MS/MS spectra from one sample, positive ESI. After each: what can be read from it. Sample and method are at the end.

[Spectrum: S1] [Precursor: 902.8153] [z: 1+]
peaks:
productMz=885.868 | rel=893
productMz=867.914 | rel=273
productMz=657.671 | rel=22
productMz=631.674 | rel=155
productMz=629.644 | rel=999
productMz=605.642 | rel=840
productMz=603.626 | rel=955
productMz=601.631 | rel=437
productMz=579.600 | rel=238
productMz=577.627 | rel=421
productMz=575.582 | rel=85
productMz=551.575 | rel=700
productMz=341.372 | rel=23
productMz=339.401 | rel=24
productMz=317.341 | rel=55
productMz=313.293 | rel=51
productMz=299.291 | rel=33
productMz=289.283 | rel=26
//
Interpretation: The ion is C57H108NO6+. Eluted at 28.5 min.

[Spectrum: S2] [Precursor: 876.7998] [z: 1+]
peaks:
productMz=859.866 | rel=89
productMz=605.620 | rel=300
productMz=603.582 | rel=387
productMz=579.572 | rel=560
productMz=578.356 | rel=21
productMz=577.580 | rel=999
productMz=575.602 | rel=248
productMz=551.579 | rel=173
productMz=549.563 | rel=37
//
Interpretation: The ion is C55H106NO6+. A better scan would help confirm this. Eluted at 28.5 min.
Peak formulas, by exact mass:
- 579.572 = C38H75O3+

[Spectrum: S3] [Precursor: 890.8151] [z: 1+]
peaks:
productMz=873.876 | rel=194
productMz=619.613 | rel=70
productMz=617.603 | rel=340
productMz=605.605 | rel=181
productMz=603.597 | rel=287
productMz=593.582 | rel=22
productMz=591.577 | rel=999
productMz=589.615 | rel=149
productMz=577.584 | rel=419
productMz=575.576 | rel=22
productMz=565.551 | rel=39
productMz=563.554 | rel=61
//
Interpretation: Ion formula probably C56H108NO6+. A better scan would help confirm this. Eluted at 28.5 min.

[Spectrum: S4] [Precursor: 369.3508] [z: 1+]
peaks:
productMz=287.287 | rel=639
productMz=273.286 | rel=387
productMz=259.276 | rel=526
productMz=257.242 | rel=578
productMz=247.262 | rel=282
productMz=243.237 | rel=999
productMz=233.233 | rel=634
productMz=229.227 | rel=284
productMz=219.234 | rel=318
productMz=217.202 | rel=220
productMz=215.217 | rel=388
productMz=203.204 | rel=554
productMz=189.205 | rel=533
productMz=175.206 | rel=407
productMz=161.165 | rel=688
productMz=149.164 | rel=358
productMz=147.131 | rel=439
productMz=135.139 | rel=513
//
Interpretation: The ion is C27H45+. A better scan would help confirm this. Much of the strong signal is not assigned to this ion. Eluted at 28.5 min.

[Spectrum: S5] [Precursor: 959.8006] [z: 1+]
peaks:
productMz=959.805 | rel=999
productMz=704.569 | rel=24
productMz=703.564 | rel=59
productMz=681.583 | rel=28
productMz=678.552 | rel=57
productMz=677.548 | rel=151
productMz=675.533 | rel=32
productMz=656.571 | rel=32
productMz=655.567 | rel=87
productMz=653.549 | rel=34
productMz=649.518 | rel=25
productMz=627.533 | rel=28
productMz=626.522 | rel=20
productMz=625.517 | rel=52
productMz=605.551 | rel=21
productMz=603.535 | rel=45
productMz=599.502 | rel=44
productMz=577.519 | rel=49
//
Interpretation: Ion formula probably C61H108NaO6+. Eluted at 28.5 min.
Peak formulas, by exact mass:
- 959.805 = C61H108NaO6+ precursor
- 703.564 = C45H76NaO4+
- 681.583 = C45H77O4+
- 675.533 = C43H72NaO4+
- 655.567 = C43H75O4+
- 605.551 = C39H73O4+
- 603.535 = C39H71O4+
- 577.519 = C37H69O4+

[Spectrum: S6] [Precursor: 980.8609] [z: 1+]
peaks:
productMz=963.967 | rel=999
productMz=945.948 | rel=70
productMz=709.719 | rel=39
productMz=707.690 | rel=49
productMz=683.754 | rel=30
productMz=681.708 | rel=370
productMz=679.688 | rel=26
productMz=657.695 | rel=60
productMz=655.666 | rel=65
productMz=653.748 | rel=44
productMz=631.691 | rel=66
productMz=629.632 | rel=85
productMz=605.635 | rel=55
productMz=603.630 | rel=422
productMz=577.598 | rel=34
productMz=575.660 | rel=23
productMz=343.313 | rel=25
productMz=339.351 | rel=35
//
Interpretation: Ion formula probably C63H114NO6+. Much of the strong signal is not assigned to this ion. Eluted at 28.5 min.

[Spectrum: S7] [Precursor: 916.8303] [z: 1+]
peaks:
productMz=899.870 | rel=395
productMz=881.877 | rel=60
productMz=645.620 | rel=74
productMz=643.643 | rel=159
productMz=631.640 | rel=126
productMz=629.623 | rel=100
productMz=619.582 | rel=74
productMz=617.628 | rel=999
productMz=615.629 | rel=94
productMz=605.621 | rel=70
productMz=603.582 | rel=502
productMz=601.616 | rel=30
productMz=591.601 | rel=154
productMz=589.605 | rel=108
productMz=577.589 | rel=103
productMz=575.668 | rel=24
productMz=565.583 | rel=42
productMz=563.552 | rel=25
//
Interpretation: Ion formula probably C58H110NO6+. Eluted at 28.5 min.

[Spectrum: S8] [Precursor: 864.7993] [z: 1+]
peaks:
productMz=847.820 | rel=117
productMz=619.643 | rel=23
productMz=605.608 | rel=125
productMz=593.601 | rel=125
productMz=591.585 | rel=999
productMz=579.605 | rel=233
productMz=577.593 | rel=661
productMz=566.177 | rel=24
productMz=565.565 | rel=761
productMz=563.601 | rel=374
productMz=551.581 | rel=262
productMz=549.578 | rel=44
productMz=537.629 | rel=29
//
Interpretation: Ion formula probably C54H106NO6+. A better scan would help confirm this. Eluted at 28.6 min.

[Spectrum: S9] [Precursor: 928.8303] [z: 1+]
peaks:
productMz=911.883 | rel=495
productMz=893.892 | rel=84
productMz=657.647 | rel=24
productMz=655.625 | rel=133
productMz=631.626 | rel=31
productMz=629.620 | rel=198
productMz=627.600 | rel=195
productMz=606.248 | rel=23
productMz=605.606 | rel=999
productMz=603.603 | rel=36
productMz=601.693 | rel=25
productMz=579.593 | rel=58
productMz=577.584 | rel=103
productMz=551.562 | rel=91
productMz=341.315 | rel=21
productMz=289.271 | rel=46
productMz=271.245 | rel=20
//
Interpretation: Ion formula probably C59H110NO6+. Eluted at 28.6 min.

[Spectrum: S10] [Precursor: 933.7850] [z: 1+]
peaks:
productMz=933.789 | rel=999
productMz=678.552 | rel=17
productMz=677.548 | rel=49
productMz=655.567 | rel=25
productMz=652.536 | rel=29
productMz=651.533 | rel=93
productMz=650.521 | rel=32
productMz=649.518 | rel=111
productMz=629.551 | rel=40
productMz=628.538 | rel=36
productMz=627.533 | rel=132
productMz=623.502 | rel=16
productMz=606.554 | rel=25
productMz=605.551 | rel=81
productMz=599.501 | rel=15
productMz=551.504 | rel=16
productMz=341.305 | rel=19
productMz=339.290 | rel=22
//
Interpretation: Ion formula probably C59H106NaO6+. Eluted at 28.6 min.
Peak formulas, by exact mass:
- 933.789 = C59H106NaO6+ precursor
- 677.548 = C43H74NaO4+
- 655.567 = C43H75O4+
- 649.518 = C41H70NaO4+
- 629.551 = C41H73O4+
- 605.551 = C39H73O4+
- 551.504 = C35H67O4+
- 341.305 = C21H41O3+
- 339.290 = C21H39O3+

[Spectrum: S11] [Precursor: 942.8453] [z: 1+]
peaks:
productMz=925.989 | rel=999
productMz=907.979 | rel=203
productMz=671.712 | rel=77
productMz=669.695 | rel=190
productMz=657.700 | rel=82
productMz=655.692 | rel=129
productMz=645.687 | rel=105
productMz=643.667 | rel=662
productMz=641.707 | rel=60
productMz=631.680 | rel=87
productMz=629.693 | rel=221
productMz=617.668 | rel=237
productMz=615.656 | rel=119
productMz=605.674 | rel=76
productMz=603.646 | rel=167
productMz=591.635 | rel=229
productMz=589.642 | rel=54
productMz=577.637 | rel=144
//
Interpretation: Ion formula probably C60H112NO6+. Eluted at 28.6 min.

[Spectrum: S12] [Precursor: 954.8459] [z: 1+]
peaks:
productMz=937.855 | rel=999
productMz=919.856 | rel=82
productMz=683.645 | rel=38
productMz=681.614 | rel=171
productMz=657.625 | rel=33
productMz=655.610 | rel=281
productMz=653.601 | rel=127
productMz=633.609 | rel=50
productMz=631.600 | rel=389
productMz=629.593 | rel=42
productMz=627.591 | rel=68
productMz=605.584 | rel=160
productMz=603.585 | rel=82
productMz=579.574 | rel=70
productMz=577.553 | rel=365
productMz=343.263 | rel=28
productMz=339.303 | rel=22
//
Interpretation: The ion is C61H112NO6+. A better scan would help confirm this. Eluted at 28.6 min.

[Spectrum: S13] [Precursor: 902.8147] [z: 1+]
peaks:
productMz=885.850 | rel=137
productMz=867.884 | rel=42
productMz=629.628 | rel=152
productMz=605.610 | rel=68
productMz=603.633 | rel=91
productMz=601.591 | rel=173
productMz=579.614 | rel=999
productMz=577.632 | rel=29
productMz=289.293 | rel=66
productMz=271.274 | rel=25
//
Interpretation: The ion is C57H108NO6+. Eluted at 28.6 min.

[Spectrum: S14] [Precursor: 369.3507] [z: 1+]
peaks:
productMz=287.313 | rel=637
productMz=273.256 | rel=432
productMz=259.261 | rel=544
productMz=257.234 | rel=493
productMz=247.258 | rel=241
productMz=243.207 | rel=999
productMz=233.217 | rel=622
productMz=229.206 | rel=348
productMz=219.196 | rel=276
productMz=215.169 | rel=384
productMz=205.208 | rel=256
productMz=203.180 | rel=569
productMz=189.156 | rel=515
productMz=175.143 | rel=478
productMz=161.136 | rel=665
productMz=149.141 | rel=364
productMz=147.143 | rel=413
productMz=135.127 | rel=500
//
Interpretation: Ion formula probably C27H45+. A better scan would help confirm this. Much of the strong signal is not assigned to this ion. Eluted at 28.7 min.

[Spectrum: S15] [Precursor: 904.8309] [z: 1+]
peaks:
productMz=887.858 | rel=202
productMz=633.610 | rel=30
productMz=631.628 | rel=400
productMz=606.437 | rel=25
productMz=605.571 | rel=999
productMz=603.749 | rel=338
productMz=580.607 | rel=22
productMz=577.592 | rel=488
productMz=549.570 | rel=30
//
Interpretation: Ion formula probably C57H110NO6+. Eluted at 28.7 min.

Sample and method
Sample origin: Homo sapiens
Instrument: LTQ Orbitrap Velos
Study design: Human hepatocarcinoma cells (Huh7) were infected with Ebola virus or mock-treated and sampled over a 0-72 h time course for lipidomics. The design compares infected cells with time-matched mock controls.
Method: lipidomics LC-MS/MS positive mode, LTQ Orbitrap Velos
Treatment: Ebola virus infection
Time: 48 h
Extract: chloroform/methanol lipid phase (MPLEx)
Material: hepatocarcinoma cell line cells
Title: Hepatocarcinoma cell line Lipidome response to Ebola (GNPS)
